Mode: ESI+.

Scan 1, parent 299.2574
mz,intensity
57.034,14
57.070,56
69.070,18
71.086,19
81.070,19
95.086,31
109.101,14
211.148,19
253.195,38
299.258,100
Tentatively the lipid MG 15:0 (C18H36O4, [M+H-H2O]+). Retention 5.7 min.
Assigned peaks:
- 299.258 C18H35O3+ (precursor)
- 109.101 C8H13+
- 95.086 C7H11+
- 81.070 C6H9+
- 71.086 C5H11+
- 69.070 C5H9+
- 57.070 C4H9+
- 57.034 C3H5O+

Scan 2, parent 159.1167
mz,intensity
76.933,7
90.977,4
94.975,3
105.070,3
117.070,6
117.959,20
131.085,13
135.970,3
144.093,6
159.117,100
Ion formula C12H15+; adduct and structure open. A better scan would help confirm this. Retention 6.4 min.

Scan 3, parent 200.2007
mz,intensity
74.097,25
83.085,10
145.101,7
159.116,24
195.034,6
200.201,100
C12H26NO+; most likely C12H25NO as [M+H]+. No structure assigned. Retention 6.0 min.

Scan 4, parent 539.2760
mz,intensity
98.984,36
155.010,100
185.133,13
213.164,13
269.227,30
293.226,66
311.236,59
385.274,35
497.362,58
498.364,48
Tentatively the lipid LPG 22:6 (C28H45O9P, [M+H-H2O]+). Retention 6.2 min.
Assigned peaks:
- 385.274 C25H37O3+
- 293.226 C22H29+
- 269.227 C20H29+
- 213.164 C16H21+
- 185.133 C14H17+
- 155.010 C3H8O5P+
- 98.984 H4O4P+

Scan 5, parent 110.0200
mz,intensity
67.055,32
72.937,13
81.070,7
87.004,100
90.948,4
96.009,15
No annotation. Retention 7.0 min.

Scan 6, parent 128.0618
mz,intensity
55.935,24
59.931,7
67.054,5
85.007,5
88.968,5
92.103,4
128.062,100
Reads as inorganic or metal-containing ion. A better scan would help confirm this. Retention 5.8 min.

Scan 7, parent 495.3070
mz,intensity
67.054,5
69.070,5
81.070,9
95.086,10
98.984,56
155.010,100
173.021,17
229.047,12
C24H48O8P+; most likely C24H47O8P as [M+H]+. No structure assigned. Likely class: Glycerophospholipids. Retention 6.7 min.
Assigned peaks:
- 229.047 C6H14O7P+
- 173.021 C3H10O6P+
- 155.010 C3H8O5P+
- 98.984 H4O4P+
- 95.086 C7H11+
- 81.070 C6H9+
- 69.070 C5H9+
- 67.054 C5H7+

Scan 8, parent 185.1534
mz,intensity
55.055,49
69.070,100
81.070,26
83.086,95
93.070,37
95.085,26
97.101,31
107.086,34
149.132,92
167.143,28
[M+H]+ of C11H20O2; probably delta-Undecalactone, CCCCCCC1CCCC(=O)O1 or a near isomer. Retention 7.0 min.
Assigned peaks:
- 167.143 C11H19O+
- 149.132 C11H17+
- 107.086 C8H11+
- 97.101 C7H13+
- 95.085 C7H11+
- 93.070 C7H9+
- 83.086 C6H11+
- 81.070 C6H9+
- 69.070 C5H9+
- 55.055 C4H7+
Chance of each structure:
- delta-Undecalactone, CCCCCCC1CCCC(=O)O1 as [M+H]+ 0.31
- 11-hydroxyundecanoic acid, O=C(O)CCCCCCCCCCO as [M+H-H2O]+ 0.06
- CCCCCCC1(C)CCC(=O)O1 as [M+H]+ 0.04
- something else 0.59

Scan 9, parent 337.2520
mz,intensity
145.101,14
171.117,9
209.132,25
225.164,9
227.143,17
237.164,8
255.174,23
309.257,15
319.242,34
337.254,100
Best ion formula, uncertain: C24H33O+. A better scan would help confirm this. Retention 5.4 min.
Assigned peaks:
- 337.254 C24H33O+ (precursor)
- 319.242 C24H31+
- 309.257 C23H33+
- 255.174 C18H23O+
- 237.164 C18H21+
- 227.143 C16H19O+
- 225.164 C17H21+
- 209.132 C16H17+
- 171.117 C13H15+
- 145.101 C11H13+

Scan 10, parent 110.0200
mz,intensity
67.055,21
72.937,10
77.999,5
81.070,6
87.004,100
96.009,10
Not annotated. Retention 6.5 min.

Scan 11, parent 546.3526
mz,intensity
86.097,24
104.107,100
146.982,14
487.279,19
Tentatively the lipid LPC 18:0 (C26H54NO7P, [M+Na]+). Retention 6.8 min.
Assigned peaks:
- 487.279 C23H45NaO7P+
- 146.982 C2H5NaO4P+
- 104.107 C5H14NO+
- 86.097 C5H12N+

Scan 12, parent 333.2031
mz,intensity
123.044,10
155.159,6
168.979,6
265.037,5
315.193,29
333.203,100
Best ion formula, uncertain: C18H30NaO4+. Retention 6.4 min.
Assigned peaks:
- 333.203 C18H30NaO4+ (precursor)
- 315.193 C18H28NaO3+
- 123.044 C7H7O2+

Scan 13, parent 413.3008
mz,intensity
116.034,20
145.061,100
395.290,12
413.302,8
Ion formula C22H41N2O5+; adduct and structure open. Likely class: Carboxylic acids and derivatives. A better scan would help confirm this. Retention 6.3 min.
Assigned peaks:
- 413.302 C22H41N2O5+ (precursor)
- 395.290 C22H39N2O4+
- 145.061 C5H9N2O3+
- 116.034 C4H6NO3+

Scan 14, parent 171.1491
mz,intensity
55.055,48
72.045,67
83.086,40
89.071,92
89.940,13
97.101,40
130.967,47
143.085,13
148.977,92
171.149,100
C9H19N2O+; most likely C9H18N2O as [M+H]+. No structure assigned. Retention 5.6 min.
Assigned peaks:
- 171.149 C9H19N2O+ (precursor)
- 97.101 C7H13+
- 89.071 C3H9N2O+
- 83.086 C6H11+
- 72.045 C3H6NO+
- 55.055 C4H7+
Chance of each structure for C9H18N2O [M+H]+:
- 3-Cyclohexyl-1,1-dimethylurea, CN(C)C(=O)NC1CCCCC1 0.18
- something else 0.82

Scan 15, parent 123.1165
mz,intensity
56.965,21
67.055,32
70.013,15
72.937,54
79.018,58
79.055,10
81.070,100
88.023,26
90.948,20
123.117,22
Ion formula C9H15+; adduct and structure open. Some main peaks are unassigned, so the spectrum may be mixed. Retention 6.2 min.

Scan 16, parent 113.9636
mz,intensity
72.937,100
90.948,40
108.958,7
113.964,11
Reads as iron adduct ion (FeC2H4NO+). Retention 5.7 min.

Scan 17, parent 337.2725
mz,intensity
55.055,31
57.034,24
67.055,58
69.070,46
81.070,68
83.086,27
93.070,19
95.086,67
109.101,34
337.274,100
Tentatively the lipid MG 18:2 (C21H38O4, [M+H-H2O]+). Retention 6.0 min.
Assigned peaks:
- 337.274 C21H37O3+ (precursor)
- 109.101 C8H13+
- 95.086 C7H11+
- 93.070 C7H9+
- 83.086 C6H11+
- 81.070 C6H9+
- 69.070 C5H9+
- 67.055 C5H7+
- 57.034 C3H5O+
- 55.055 C4H7+

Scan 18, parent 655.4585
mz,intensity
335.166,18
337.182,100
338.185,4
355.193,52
Tentative formulas, best first: C37H67O7S+, score 0.14. Retention 7.0 min.

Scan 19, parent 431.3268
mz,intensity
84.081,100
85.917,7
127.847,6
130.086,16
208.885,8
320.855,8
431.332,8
Best ion formula, uncertain: C26H43N2O3+. Retention 5.7 min.
Assigned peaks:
- 130.086 C6H12NO2+
- 84.081 C5H10N+

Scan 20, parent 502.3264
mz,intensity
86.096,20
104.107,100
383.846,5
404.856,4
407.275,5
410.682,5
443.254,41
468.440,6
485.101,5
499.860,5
C24H50NNaO6P+; most likely C24H50NO6P as [M+Na]+. No structure assigned. Retention 6.4 min.
Assigned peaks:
- 443.254 C21H41NaO6P+
- 104.107 C5H14NO+
- 86.096 C5H12N+

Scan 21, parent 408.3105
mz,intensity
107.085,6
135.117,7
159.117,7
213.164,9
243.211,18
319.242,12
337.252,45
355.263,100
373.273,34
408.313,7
[M+NH4]+ of C24H38O4; a weak lead is 7alpha-hydroxy-3-oxo-5beta-cholan-24-oate, CC(CCC(=O)O)C1CCC2C3C(O)CC4CC(=O)CCC4(C)C3CCC12C or something close to it. Likely class: Steroids and steroid derivatives. Retention 5.8 min.
Assigned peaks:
- 408.313 C24H42NO4+ (precursor)
- 373.273 C24H37O3+
- 355.263 C24H35O2+
- 337.252 C24H33O+
- 319.242 C24H31+
- 243.211 C18H27+
- 213.164 C16H21+
- 159.117 C12H15+
- 135.117 C10H15+
- 107.085 C8H11+
Chance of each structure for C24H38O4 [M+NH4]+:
- Apocholic acid, CC(CCC(=O)O)C1CCC2=C3CCC4CC(O)CCC4(C)C3CC(O)C21C 0.30
- 7alpha-hydroxy-3-oxo-5beta-cholan-24-oate, CC(CCC(=O)O)C1CCC2C3C(O)CC4CC(=O)CCC4(C)C3CCC12C 0.12
- something else 0.58

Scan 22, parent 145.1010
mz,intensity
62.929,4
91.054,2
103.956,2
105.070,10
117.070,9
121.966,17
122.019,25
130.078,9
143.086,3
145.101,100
Ion formula C11H13+; adduct and structure open. A better scan would help confirm this. Retention 5.4 min.

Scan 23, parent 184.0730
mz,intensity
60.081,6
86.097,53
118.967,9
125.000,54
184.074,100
Ion formula C5H15NO4P+; adduct and structure open. Retention 6.1 min.
Assigned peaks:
- 184.074 C5H15NO4P+ (precursor)
- 125.000 C2H6O4P+
- 86.097 C5H12N+
- 60.081 C3H10N+
Chance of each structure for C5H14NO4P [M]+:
- Phosphocholine, C[N+](C)(C)CCOP(=O)([O-])O 0.48
- something else 0.52

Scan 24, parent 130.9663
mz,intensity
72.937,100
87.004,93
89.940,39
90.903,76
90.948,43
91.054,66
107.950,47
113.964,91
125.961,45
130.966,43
Reads as inorganic or metal-containing ion. Retention 5.5 min.

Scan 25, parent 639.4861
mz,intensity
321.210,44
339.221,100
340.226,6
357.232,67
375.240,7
Tentative formulas, best first: C36H68N2O5P+, score 0.09. Retention 7.0 min.

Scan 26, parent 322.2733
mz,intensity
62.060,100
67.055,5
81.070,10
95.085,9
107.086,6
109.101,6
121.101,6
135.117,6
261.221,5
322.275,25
Tentatively the lipid NAE 18:3 (C20H35NO2, [M+H]+). Retention 6.5 min.
Assigned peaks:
- 322.275 C20H36NO2+ (precursor)
- 261.221 C18H29O+
- 135.117 C10H15+
- 121.101 C9H13+
- 109.101 C8H13+
- 107.086 C8H11+
- 95.085 C7H11+
- 81.070 C6H9+
- 67.055 C5H7+
- 62.060 C2H8NO+

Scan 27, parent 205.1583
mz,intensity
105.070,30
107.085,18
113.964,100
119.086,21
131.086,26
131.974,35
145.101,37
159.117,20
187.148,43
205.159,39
Ion formula C14H21O+; adduct and structure open. Retention 6.4 min.
Assigned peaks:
- 205.159 C14H21O+ (precursor)
- 187.148 C14H19+
- 159.117 C12H15+
- 145.101 C11H13+
- 131.086 C10H11+
- 119.086 C9H11+
- 107.085 C8H11+
- 105.070 C8H9+

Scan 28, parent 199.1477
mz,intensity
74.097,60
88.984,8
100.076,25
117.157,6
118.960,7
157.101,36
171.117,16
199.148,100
Ion formula C15H19+; adduct and structure open. A better scan would help confirm this. Retention 7.0 min.

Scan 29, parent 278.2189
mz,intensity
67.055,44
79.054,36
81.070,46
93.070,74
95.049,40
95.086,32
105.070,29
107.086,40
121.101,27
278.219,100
Tentatively the lipid FA 18:3;O (C18H30O3, [M+H-H2O]+). What was isolated is the M+1 isotope of that ion. Retention 6.6 min.

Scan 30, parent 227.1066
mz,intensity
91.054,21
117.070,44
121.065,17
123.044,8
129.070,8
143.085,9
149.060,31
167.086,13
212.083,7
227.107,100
Tentatively Pinosylvin methyl ether, COc1cc(O)cc(C=Cc2ccccc2)c1 (C15H14O2, [M+H]+). Retention 5.5 min.
Assigned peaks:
- 227.107 C15H15O2+ (precursor)
- 212.083 C14H12O2+•
- 167.086 C13H11+
- 149.060 C9H9O2+
- 143.085 C11H11+
- 129.070 C10H9+
- 123.044 C7H7O2+
- 121.065 C8H9O+
- 117.070 C9H9+
- 91.054 C7H7+
Chance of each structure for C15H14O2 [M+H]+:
- Pinosylvin methyl ether, COc1cc(O)cc(C=Cc2ccccc2)c1 0.65
- C=C1C(OC)=CC(=O)C1C=Cc1ccccc1 0.04
- 5-methoxy-2-[(E)-2-phenylethenyl]phenol, COc1ccc(C=Cc2ccccc2)c(O)c1 0.03
- something else 0.28

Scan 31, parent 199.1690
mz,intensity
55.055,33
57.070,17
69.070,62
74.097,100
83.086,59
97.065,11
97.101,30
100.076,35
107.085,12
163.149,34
Ion formula C12H23O2+; adduct and structure open. Retention 7.0 min.
Assigned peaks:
- 163.149 C12H19+
- 107.085 C8H11+
- 97.101 C7H13+
- 97.065 C6H9O+
- 83.086 C6H11+
- 69.070 C5H9+
- 57.070 C4H9+
- 55.055 C4H7+
Chance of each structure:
- 5-Dodecanolide, CCCCCCCC1CCCC(=O)O1 as [M+H]+ 0.30
- 3-hydroxylauric acid, CCCCCCCCCC(O)CC(=O)O as [M+H-H2O]+ 0.03
- something else 0.67

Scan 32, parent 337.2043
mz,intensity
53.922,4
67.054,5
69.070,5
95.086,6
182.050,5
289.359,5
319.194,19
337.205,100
Tentative formulas, best first: C19H30ClN2O+, score 0.14. Precursor loses H2O to 319.194. Low-mass fragments fit 95.086 C7H11+, 69.070 C5H9+, 67.054 C5H7+. Retention 6.5 min.

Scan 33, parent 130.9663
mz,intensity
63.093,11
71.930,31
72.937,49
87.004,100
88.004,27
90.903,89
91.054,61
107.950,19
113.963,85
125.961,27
Reads as inorganic or metal-containing ion. Retention 6.9 min.

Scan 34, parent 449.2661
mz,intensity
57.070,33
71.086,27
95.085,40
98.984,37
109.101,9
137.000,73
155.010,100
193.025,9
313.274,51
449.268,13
Tentative formulas, best first: C22H42O7P+, score 0.54. The first would be C22H41O7P as [M+H]+. If C22H42O7P+: peaks explained: 313.274 C19H37O3+, 193.025 C6H10O5P+, 155.010 C3H8O5P+, 137.000 C3H6O4P+, 109.101 C8H13+, 98.984 H4O4P+, 95.085 C7H11+, 71.086 C5H11+, 57.070 C4H9+. Retention 6.4 min.

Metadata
Source: Mus musculus
Instrument: Q Exactive
Study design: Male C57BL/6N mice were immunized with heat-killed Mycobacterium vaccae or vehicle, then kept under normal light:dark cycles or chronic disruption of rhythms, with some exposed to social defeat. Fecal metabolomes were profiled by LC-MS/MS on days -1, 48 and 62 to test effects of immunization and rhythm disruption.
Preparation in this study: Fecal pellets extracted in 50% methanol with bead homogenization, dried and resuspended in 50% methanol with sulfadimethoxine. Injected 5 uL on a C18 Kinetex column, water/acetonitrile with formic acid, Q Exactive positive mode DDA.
Run details: time: day -1; social defeat: SD; treatment: vehicle (borate-buffered saline); strain: C57BL/6N; latitude and longitude as deposited: 40.10 N, 107.25 W; setting: normal light:dark cycle; method: C18 reverse phase, positive mode, Q Exactive; material: feces
Project: ONR Primary - Stool
MassIVE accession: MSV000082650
